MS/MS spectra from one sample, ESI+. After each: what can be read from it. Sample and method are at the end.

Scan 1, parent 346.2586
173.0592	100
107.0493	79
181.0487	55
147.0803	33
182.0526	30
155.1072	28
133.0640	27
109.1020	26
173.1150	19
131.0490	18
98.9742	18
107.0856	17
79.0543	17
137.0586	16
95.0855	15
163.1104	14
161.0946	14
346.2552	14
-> Ion formula probably C18H36NO5+. This scan alone may not settle the call. Elutes at 279 s.

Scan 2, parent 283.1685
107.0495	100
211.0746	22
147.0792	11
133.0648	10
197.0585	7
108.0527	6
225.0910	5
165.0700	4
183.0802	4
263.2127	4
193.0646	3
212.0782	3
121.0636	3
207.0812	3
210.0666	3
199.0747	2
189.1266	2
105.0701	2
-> Ion formula probably C19H23O2+. Elutes at 280 s.
Assigned peaks: 107.0495 C7H7O+ (loss of C12H16O) | 133.0648 C9H9O+ (loss of C10H14O) | 147.0792 C10H11O+ (loss of C9H12O) | 197.0585 C13H9O2+ (loss of C6H14) | 211.0746 C14H11O2+ (loss of C5H12) | 225.0910 C15H13O2+ (loss of C4H10)

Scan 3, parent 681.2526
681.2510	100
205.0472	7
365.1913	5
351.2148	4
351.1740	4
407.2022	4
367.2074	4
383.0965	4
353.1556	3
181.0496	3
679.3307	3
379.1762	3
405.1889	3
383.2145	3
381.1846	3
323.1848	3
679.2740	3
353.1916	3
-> Ion C34H42NaO13+, likely [M+Na]+ of C34H42O13; structure open. This ion alone may not settle the call. Elutes at 282 s.
Assigned peaks: 181.0496 C9H9O4+ | 205.0472 C9H10NaO4+ | 379.1762 C20H27O7+ | 407.2022 C20H32NaO7+ | 681.2510 C34H42NaO13+ (precursor)

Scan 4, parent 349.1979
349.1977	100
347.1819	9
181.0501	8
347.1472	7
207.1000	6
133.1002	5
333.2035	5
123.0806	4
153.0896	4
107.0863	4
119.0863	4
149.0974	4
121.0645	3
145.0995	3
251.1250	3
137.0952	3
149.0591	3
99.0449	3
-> Ion formula probably C18H30NaO5+. This spectrum alone may not be enough to confirm it. Elutes at 282 s.
Assigned peaks: 99.0449 C5H7O2+ | 107.0863 C8H11+ | 119.0863 C9H11+ | 121.0645 C8H9O+ | 123.0806 C8H11O+ | 133.1002 C10H13+ | 137.0952 C9H13O+ | 149.0591 C9H9O2+ | 149.0974 C10H13O+ | 153.0896 C7H14NaO2+ (loss of C11H16O3) | 181.0501 C9H9O4+ (loss of C9H21NaO) | 251.1250 C12H20NaO4+ (loss of C6H10O) | 349.1977 C18H30NaO5+ (precursor)

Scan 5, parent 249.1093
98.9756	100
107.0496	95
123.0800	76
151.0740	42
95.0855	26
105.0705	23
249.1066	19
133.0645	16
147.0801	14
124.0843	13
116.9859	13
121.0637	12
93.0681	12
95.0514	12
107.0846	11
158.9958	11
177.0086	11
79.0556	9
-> Ion formula probably C12H18NaO4+. Elutes at 285 s.
Assigned peaks: 95.0855 C7H11+ (loss of C5H7NaO4) | 105.0705 C8H9+ (loss of C4H9NaO4) | 107.0496 C7H7O+ (loss of C5H11NaO3) | 107.0846 C8H11+ (loss of C4H7NaO4) | 121.0637 C8H9O+ (loss of C4H9NaO3) | 123.0800 C8H11O+ (loss of C4H7NaO3) | 133.0645 C9H9O+ (loss of C3H9NaO3) | 147.0801 C10H11O+ (loss of C2H7NaO3) | 151.0740 C7H12NaO2+ (loss of C5H6O2)

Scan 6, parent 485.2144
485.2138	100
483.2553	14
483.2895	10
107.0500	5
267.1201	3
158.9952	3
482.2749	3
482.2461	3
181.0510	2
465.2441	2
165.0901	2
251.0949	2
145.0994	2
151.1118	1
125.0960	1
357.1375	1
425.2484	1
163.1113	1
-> Ion formula probably C25H34NaO8+. This scan alone may not settle the call. Elutes at 285 s.

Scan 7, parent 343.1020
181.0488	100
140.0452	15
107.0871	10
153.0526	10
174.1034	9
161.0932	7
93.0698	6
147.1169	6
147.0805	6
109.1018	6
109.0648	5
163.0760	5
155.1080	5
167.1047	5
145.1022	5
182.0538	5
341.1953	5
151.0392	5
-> Losses from the precursor: C6H10O5 to 181.0488. By mass alone: 147.1169 C11H15+, 109.1018 C8H13+, 93.0698 C7H9+. Tentative formulas, best first: C14H14F3N4O3+ (89% of fragment height). Elutes at 287 s.

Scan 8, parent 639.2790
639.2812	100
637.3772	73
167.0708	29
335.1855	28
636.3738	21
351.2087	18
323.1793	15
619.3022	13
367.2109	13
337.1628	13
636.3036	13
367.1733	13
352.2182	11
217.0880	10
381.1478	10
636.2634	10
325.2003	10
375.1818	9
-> Ion formula probably C33H44NaO11+. This ion alone may not settle the call. Elutes at 289 s.
Assigned peaks: 167.0708 C9H11O3+ | 375.1818 C21H27O6+ | 639.2812 C33H44NaO11+ (precursor)

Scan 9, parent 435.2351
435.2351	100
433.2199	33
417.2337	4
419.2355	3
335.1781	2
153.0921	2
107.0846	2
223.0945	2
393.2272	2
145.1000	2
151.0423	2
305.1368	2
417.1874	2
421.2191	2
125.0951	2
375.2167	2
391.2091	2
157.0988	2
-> Ion formula probably C22H36NaO7+. Elutes at 290 s.

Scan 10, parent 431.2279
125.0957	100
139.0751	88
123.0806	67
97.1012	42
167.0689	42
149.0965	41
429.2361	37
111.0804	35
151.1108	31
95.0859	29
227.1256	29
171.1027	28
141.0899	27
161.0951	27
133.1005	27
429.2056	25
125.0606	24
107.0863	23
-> Ion formula probably C21H35O9+. Elutes at 290 s.
Assigned peaks: 95.0859 C7H11+ | 97.1012 C7H13+ | 107.0863 C8H11+ | 111.0804 C7H11O+ | 123.0806 C8H11O+ | 125.0606 C7H9O2+ | 133.1005 C10H13+ | 139.0751 C8H11O2+ | 141.0899 C8H13O2+ | 149.0965 C10H13O+ | 151.1108 C10H15O+ | 161.0951 C11H13O+ | 171.1027 C9H15O3+

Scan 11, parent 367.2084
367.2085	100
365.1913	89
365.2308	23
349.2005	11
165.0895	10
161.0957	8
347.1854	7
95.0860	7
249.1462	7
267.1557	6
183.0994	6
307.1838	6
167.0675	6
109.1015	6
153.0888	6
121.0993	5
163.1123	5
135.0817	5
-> Ion formula probably C18H32NaO6+. This scan alone may not settle the call. Elutes at 291 s.

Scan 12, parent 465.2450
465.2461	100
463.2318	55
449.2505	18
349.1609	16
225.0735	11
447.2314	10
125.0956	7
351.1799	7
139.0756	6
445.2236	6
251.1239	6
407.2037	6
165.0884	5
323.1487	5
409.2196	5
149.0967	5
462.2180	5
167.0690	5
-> By mass alone: 149.0967 C10H13O+. Tentative formulas, best first: C20H37N2O10+ (82% of fragment height). Elutes at 292 s.

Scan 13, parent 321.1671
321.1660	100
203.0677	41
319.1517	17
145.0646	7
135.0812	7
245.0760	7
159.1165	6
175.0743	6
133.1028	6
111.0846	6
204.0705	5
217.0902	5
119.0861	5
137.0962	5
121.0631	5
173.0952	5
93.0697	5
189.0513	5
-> Ion formula probably C16H26NaO5+. Elutes at 293 s.
Assigned peaks: 93.0697 C7H9+ | 119.0861 C9H11+ | 121.0631 C6H10NaO+ | 135.0812 C9H11O+ (loss of C7H15NaO4) | 137.0962 C9H13O+ (loss of C7H13NaO4) | 145.0646 C10H9O+ (loss of C6H17NaO4) | 159.1165 C12H15+ (loss of C4H11NaO5) | 173.0952 C12H13O+ (loss of C4H13NaO4) | 189.0513 C9H10NaO3+ (loss of C7H16O2) | 203.0677 C10H12NaO3+ (loss of C6H14O2) | 321.1660 C16H26NaO5+ (precursor)

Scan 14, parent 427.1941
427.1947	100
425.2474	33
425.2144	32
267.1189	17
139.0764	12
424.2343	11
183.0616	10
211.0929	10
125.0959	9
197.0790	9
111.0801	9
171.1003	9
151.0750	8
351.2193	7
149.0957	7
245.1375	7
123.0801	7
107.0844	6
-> Unknown. Elutes at 294 s.

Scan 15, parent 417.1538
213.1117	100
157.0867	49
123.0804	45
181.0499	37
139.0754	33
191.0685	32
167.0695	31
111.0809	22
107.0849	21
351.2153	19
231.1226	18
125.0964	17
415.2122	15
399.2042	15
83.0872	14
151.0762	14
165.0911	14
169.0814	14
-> Ion formula probably C22H25O8+. Elutes at 295 s.
Assigned peaks: 107.0849 C8H11+ | 111.0809 C7H11O+ | 123.0804 C8H11O+ | 139.0754 C8H11O2+ | 151.0762 C9H11O2+ | 157.0867 C8H13O3+ | 165.0911 C10H13O2+ | 167.0695 C9H11O3+ | 181.0499 C9H9O4+ | 213.1117 C11H17O4+ | 231.1226 C11H19O5+ (loss of C11H6O3)

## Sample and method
Organism or sample type: Homo sapiens
Acquired on: maXis
Preparation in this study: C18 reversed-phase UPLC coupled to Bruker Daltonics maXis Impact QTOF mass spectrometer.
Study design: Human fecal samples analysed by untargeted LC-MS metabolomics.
Sample: material: feces; method: C18 reversed-phase UPLC, Bruker maXis Impact QTOF
Data set: ONR - Human- QTOF
Tags: human, fecal
